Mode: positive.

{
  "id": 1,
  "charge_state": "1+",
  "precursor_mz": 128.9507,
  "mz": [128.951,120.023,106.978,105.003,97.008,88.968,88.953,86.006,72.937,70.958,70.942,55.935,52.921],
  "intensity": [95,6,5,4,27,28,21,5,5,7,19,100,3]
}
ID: Reads as inorganic or metal-containing ion. Retention 2.2 min.

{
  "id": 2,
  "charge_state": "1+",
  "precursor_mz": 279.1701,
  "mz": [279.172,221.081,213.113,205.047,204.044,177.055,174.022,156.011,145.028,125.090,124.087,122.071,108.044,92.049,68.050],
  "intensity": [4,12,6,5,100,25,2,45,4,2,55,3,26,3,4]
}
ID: Ion formula probably C15H23N2O3+. Retention 2.3 min.

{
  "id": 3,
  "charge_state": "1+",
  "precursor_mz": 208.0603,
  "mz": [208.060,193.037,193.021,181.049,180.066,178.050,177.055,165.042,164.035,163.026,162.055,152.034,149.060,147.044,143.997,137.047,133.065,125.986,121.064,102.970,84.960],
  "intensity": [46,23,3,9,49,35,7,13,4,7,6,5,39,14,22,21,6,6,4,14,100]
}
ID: Reads as calcium adduct ion (CaC4H14N3O4+). Retention 2.4 min.

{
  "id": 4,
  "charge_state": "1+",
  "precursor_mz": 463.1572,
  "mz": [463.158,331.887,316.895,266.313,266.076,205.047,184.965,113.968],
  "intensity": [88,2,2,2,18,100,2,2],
  "label": ["precursor","","","","C11H15NaO6+•","C9H10NaO4+","",""]
}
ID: Ion formula probably C21H28NaO10+. Retention 2.3 min.

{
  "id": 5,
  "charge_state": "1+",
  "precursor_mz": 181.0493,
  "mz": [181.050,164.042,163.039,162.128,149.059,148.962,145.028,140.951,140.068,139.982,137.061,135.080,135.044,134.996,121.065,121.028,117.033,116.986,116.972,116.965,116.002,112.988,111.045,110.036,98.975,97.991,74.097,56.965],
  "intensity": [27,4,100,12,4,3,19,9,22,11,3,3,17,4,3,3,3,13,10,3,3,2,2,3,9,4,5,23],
  "label": ["precursor","","C9H7O3+ loss of H2O","","","","C9H5O2+ loss of 2 H2O","","","","","","C8H7O2+ loss of CH2O2","","","","","","","","","","","","","","",""]
}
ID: Likely Caffeic acid, O=C(O)C=Cc1ccc(O)c(O)c1 or a close isomer (C9H8O4, [M+H]+). Retention 2.4 min.
Ranked candidates for C9H8O4 [M+H]+: Caffeic acid, O=C(O)C=Cc1ccc(O)c(O)c1 (36%); something else (64%)

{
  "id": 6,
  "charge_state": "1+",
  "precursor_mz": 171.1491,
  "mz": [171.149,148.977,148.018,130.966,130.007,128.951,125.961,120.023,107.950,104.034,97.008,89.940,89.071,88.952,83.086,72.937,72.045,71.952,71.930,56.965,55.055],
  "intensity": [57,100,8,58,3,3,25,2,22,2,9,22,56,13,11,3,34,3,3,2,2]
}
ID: Ion formula probably C9H19N2O+. Some main peaks are unassigned, so the spectrum may be mixed. Retention 2.2 min.

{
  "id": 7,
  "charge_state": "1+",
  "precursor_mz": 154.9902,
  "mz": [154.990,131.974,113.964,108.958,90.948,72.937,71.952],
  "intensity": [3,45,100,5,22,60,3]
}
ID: Reads as inorganic or metal-containing ion. Retention 2.2 min.

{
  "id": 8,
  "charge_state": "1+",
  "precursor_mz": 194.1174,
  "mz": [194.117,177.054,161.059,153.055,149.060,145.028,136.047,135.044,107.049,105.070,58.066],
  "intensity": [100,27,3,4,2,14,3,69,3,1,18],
  "label": ["precursor","","","","","","","C8H7O2+ loss of C3H9N","C7H7O+ loss of C4H9NO","","C3H8N+"]
}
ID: Ion formula probably C11H16NO2+. Retention 2.1 min.
Ranked candidates for C11H16NO2 [M]+: (4-carboxyphenyl)methyl-trimethylazanium, C[N+](C)(C)Cc1ccc(C(=O)O)cc1 (16%); something else (84%)

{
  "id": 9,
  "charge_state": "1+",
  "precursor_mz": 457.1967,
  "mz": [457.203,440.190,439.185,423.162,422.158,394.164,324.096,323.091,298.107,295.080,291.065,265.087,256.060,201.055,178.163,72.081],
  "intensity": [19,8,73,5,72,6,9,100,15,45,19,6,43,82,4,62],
  "label": ["","","C24H27N2O6+ loss of H2O","","C24H24NO6+ loss of H2O + NH3","C23H24NO5+ loss of CH5NO2","","C19H15O5+","C17H16NO4+","C14H15O7+","","","C14H10NO4+","C12H9O3+","","C4H10N+"]
}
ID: C24H29N2O7+; most likely C24H28N2O7 as [M+H]+. No structure assigned. A better scan would help confirm this. Retention 2.5 min.
Ranked candidates for C24H28N2O7 [M+H]+: COc1cc(C2c3cc(O)c(OC)cc3C=C(C(=O)O)C2C(=O)NCCCCN)ccc1O (in silico) (12%); something else (88%)

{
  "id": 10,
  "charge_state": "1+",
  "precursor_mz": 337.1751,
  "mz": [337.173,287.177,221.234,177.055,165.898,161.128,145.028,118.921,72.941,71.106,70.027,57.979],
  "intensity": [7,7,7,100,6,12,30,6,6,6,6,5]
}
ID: Ranked ion formulas (unconfirmed): C17H25N2O5+, score 0.36. Retention 2.4 min.

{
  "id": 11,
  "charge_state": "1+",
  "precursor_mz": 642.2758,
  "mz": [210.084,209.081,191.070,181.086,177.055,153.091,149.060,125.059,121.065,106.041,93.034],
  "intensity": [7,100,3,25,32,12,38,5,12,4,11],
  "label": ["","C11H13O4+","","C10H13O3+","C10H9O3+","C9H13O2+","C9H9O2+","C7H9O2+","C8H9O+","","C6H5O+"]
}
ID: C30H44NO14+; most likely C30H40O14 as [M+NH4]+. No structure assigned. Retention 2.5 min.

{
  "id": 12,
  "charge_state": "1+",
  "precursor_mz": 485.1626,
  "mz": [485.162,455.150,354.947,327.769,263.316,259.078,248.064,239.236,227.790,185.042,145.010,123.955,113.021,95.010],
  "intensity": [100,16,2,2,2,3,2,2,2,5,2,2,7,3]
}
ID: Ion formula probably C20H30NaO12+. Retention 2.3 min.

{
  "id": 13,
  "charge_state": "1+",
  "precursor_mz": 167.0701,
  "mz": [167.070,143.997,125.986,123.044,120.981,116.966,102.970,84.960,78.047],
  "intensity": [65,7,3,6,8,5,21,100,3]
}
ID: Composition C9H11O3+; not identified further. A better scan would help confirm this. Some main peaks are unassigned, so the spectrum may be mixed. Retention 2.1 min.

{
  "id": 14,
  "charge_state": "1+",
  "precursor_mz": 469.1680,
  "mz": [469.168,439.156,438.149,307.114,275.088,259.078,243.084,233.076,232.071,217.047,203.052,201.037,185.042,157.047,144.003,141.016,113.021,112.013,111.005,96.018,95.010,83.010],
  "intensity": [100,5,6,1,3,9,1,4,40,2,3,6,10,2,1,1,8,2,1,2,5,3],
  "label": ["precursor","C19H28NaO10+ loss of CH2O","C19H27NaO10+•","","C13H16NaO5+","C9H16NaO7+","","","C11H13NaO4+•","C10H10NaO4+","C6H12NaO6+","C6H10NaO6+","C6H10NaO5+","C5H10NaO4+","","","C3H6NaO3+","","","","C3H4NaO2+","C2H4NaO2+"]
}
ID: Tentatively COc1cc(C=CCO)cc(OC)c1OC(CO)COC1OC(CO)C(O)C(O)C1O or a related isomer (C20H30O11, [M+Na]+). Likely class: Organooxygen compounds. Retention 2.5 min.
Ranked candidates for C20H30O11 [M+Na]+: COc1cc(C=CCO)cc(OC)c1OC(CO)COC1OC(CO)C(O)C(O)C1O (65%); something else (35%)

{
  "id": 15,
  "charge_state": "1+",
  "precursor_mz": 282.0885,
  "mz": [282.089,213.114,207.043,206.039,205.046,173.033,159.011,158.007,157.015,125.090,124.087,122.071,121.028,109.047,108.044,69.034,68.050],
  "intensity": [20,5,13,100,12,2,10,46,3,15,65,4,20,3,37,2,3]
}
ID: By mass alone: 124.087 C6H10N3+, 108.044 C6H6NO+. Retention 2.4 min.

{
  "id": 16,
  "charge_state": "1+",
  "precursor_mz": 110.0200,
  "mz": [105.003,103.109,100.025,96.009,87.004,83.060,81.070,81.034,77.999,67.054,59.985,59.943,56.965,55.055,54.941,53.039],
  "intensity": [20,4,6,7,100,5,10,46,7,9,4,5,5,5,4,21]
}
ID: Reads as magnesium adduct ion (MgC2H4N3O+). A better scan would help confirm this. Retention 2.2 min.

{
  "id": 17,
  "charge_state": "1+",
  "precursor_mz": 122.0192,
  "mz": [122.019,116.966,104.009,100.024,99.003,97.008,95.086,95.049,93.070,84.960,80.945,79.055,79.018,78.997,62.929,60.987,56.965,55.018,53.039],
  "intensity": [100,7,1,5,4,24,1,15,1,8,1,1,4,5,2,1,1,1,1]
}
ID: No annotation. Retention 2.1 min.

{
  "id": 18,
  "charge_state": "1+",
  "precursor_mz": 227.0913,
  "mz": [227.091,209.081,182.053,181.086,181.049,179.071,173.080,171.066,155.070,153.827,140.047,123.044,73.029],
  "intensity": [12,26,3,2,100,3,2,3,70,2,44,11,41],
  "label": ["precursor","C11H13O4+ loss of H2O","","","C9H9O4+ loss of C2H6O","","","","C8H11O3+ loss of C3H4O2","","C7H8O3+•","C7H7O2+","C3H5O2+"]
}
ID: Likely COc1cc(C(=O)CCO)cc(OC)c1O (C11H14O5, [M+H]+). Likely class: Organooxygen compounds. Retention 2.3 min.
Ranked candidates for C11H14O5 [M+H]+: COc1cc(C(=O)CCO)cc(OC)c1O (73%); something else (27%)

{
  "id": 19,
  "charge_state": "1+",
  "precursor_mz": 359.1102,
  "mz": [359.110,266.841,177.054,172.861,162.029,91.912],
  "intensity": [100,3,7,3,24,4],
  "label": ["precursor","","C10H9O3+","","C7H7NaO3+•",""]
}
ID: Ion formula probably C17H20NaO7+. A better scan would help confirm this. Retention 2.4 min.

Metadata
Source given for the study: C57BL/6N
Instrument: Q Exactive
Preparation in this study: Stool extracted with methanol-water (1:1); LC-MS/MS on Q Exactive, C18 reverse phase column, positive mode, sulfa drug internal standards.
Time: necropsy
Material: rodent bedding
Extract: methanol-water (1:1)
Method: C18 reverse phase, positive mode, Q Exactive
Latitude and longitude as deposited: 42.06 N, 87.67 W
Title: ONR Primary - Stool
